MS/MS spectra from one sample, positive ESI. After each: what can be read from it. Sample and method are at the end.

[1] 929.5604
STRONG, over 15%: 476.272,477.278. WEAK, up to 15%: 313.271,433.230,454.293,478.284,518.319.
Best ion formula, uncertain: C42H88N2NaO14P2+. Estimated probability 0.60. Elutes at 6.5 min.

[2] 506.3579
STRONG, over 15%: 104.107 [C5H14NO+],125.001 [C2H6O4P+],184.072 [C5H15NO4P+]. WEAK, up to 15%: 86.098,181.024,240.096,506.359 [C26H53NO6P+ precursor].
Tentatively the lipid LPC O-18:2 (C26H52NO6P, [M+H]+). Estimated probability 0.50. Elutes at 7.0 min.

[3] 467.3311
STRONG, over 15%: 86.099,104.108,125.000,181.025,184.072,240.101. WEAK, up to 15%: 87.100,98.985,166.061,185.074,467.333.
Best ion formula, uncertain: C23H49NO6P+. What was isolated is the M+1 isotope of that ion. Estimated probability 0.59. Elutes at 6.5 min.

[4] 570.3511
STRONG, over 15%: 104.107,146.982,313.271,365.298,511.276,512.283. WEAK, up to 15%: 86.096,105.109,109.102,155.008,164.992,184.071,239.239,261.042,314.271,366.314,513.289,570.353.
Tentatively the lipid LPC 20:2 (C28H54NO7P, [M+Na]+). Elutes at 6.9 min.

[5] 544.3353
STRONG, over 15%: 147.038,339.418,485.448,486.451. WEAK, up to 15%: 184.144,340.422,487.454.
Ion formula C26H52NNaO7P+; adduct and structure open. A better scan would help confirm this. Much of the strong signal is not assigned to this ion. Elutes at 6.8 min.

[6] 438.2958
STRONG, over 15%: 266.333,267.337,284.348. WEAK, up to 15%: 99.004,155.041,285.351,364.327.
Ion formula C21H45NO6P+; adduct and structure open. A better scan would help confirm this. Much of the strong signal is not assigned to this ion. Elutes at 6.7 min.

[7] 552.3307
STRONG, over 15%: 104.107 [C5H14NO+],184.072 [C5H15NO4P+],506.357,524.370. WEAK, up to 15%: 105.108,185.077,186.078,240.098,282.005,300.019,314.029,341.306 [C21H41O3+],489.274,507.361,524.265,525.369,542.268,549.354.
Best ion formula, uncertain: C26H51NO9P+. A better scan would help confirm this. Estimated probability 0.58. Elutes at 7.3 min.

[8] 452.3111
STRONG, over 15%: 280.299 [C19H38N+ (C3H9O6P lost)],281.302,298.309. WEAK, up to 15%: 98.985 [H4O4P+],155.011 [C3H8O5P+],299.314.
Tentatively the lipid LPE O-17:1 (C22H46NO6P, [M+H]+). Estimated probability 0.63. Elutes at 7.0 min.

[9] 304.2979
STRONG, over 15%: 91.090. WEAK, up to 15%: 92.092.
Ion formula C21H38N+; adduct and structure open. A better scan would help confirm this. Much of the strong signal is not assigned to this ion. Elutes at 6.7 min.

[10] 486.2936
STRONG, over 15%: 176.992 [C3H7NaO5P+],184.075 [C12H10NO+],185.074,443.253 [C21H41NaO6P+ (C2H5N lost)],444.258. WEAK, up to 15%: 104.106,120.967,125.001,133.099,146.000 [C4H5NO3P+],176.964,178.000,183.032,195.002,363.288 [C21H40NaO3+ (C2H6NO3P lost)],425.236,483.348,484.369.
Tentatively the lipid LPE O-18:2 (C23H46NO6P, [M+Na]+). Estimated probability 0.57. Elutes at 6.9 min.

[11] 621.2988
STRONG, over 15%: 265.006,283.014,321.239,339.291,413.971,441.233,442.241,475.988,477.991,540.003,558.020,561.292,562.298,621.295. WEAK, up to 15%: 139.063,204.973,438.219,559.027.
Best ion formula, uncertain: C27H51NaO12P+. A better scan would help confirm this. Much of the strong signal is not assigned to this ion. Elutes at 7.0 min.

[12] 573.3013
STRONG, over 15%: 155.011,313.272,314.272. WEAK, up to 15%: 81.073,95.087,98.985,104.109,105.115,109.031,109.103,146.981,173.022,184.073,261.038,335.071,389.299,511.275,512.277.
Best ion formula, uncertain: C25H50O12P+. A better scan would help confirm this. Elutes at 7.0 min.

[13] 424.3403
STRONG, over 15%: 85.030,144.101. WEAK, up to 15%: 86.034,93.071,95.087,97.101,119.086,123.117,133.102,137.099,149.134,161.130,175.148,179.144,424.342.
Ion formula C25H46NO4+; adduct and structure open. A better scan would help confirm this. Elutes at 6.9 min.

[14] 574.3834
STRONG, over 15%: 184.073 [C5H15NO4P+],313.273 [C19H37O3+]. WEAK, up to 15%: 86.100,104.109,124.998,155.013,185.076,314.278,574.388 [C30H57NO7P+ precursor].
Tentatively the lipid LPC 22:3 (C30H56NO7P, [M+H]+). Estimated probability 0.58. Elutes at 7.1 min.

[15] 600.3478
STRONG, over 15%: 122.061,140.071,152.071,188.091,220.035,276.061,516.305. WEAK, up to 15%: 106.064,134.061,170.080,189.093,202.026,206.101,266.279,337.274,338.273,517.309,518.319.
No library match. No confident formula. Fragments with one fitting formula: 152.071 C8H10NO2+, 140.071 C7H10NO2+, 122.061 C7H8NO+, 106.064 C7H8N+. Elutes at 6.5 min.

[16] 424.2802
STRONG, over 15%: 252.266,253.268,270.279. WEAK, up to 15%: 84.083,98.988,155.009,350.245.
Best ion formula, uncertain: C20H43NO6P+. A better scan would help confirm this. Elutes at 6.4 min.

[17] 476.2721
STRONG, over 15%: 195.003 [C3H9NaO6P+],313.272 [C19H37O3+ (C2H7NNaO4P lost)],433.230 [C19H39NaO7P+ (C2H5N lost)]. WEAK, up to 15%: 120.967,145.997 [C2H6NNaO3P+],163.011,164.006,176.992,306.274,314.280,353.262,415.217,416.226,434.235,435.242,449.199.
Tentatively the lipid LPE 16:0 (C21H44NO7P, [M+Na]+). Estimated probability 0.59. Elutes at 6.6 min.

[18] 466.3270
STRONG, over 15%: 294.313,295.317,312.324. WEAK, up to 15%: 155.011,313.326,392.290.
Ion formula C23H49NO6P+; adduct and structure open. A better scan would help confirm this. Elutes at 7.3 min.

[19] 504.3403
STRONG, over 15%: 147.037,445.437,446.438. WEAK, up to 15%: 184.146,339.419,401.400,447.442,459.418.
Ion formula C24H52NNaO6P+; adduct and structure open. A better scan would help confirm this. Much of the strong signal is not assigned to this ion. Elutes at 6.7 min.

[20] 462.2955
STRONG, over 15%: 184.073 [C5H15NO4P+],290.283 [C20H36N+ (C3H9O6P lost)],291.286,308.294 [C20H38NO+ (C3H7O5P lost)],309.296. WEAK, up to 15%: 95.085 [C7H11+],98.984 [H4O4P+],104.108 [C5H14NO+],124.014,125.000 [C2H6O4P+],135.119,155.011 [C3H8O5P+],181.024,206.189,240.101,292.292,388.259 [C20H39NO4P+ (C3H6O2 lost)],462.300 [C23H45NO6P+ precursor].
Probably LPE O-18:3, C23H44NO6P, as [M+H]+. Estimated probability 0.80. Elutes at 6.5 min.

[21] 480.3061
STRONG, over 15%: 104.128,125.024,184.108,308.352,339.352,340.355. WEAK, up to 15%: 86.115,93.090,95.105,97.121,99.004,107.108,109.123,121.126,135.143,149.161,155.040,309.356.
Ion formula C23H47NO7P+; adduct and structure open. A better scan would help confirm this. Elutes at 6.7 min.

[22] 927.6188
STRONG, over 15%: 464.310,465.316. WEAK, up to 15%: 173.020,292.296,310.309 [C20H40NO+],424.332,443.247,446.299,466.320,480.343 [C24H51NO6P+],502.322,503.347,532.327,570.355.
Tentatively the lipid LPE O-18:2 (C23H46NO6P, [2M+H]+). Another ion of the same compound would help confirm this. Estimated probability 0.51. Elutes at 6.9 min.

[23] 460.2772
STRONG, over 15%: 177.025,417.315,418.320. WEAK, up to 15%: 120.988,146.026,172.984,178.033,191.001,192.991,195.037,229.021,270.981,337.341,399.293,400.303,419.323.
Ion formula C21H44NNaO6P+; adduct and structure open. A better scan would help confirm this. Elutes at 6.7 min.

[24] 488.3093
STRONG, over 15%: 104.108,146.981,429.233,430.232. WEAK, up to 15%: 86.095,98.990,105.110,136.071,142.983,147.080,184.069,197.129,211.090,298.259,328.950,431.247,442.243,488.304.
Ion formula C23H48NNaO6P+; adduct and structure open. Another ion of the same compound would help confirm this. Elutes at 6.5 min.

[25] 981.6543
STRONG, over 15%: 104.107 [C5H14NO+],502.326,503.328,544.337 [C26H52NNaO7P+],981.664 [C48H100N2NaO12P2+ precursor]. WEAK, up to 15%: 443.251,480.342,481.343,482.354,504.337,545.339.
Best ion formula, uncertain: C48H100N2NaO12P2+. Another ion of the same compound would help confirm this. Estimated probability 0.66. Elutes at 6.8 min.

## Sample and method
Species: Mus musculus
MS platform: maXis 4G
Extract: methanol-water (7:3)
Treatment: glycocholic acid gavage
Material: stomach
Study: Bile acids gavage experiment
Tags: bile acids, mice
